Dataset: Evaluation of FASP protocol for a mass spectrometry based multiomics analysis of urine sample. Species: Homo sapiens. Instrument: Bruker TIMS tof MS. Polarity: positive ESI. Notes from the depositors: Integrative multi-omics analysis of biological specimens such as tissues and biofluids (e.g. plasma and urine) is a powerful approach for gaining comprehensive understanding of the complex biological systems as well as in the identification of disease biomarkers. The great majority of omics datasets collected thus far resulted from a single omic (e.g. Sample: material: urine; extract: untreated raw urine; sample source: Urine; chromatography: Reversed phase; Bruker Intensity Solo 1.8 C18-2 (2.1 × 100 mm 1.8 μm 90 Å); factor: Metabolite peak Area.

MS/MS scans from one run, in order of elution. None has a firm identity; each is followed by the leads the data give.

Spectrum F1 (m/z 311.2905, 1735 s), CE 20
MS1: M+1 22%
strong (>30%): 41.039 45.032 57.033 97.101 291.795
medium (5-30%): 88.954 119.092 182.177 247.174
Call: Ranked ion formulas (unconfirmed): C20H39O2+ 0.26. Low-mass fragments fit 97.101 C7H13+, 57.033 C3H5O+, 45.032 C2H5O+, 41.039 C3H5+.

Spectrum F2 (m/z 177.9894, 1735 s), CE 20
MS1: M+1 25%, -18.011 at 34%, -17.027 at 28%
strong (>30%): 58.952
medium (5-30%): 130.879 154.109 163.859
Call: Reads as inorganic or metal-containing ion. (p = 0.65)

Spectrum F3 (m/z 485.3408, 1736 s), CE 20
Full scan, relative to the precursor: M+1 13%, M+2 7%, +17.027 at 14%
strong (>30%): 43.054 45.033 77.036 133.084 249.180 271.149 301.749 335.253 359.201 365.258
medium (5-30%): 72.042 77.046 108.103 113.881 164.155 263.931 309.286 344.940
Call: Low-mass fragments fit 45.033 C2H5O+, 43.054 C3H7+.
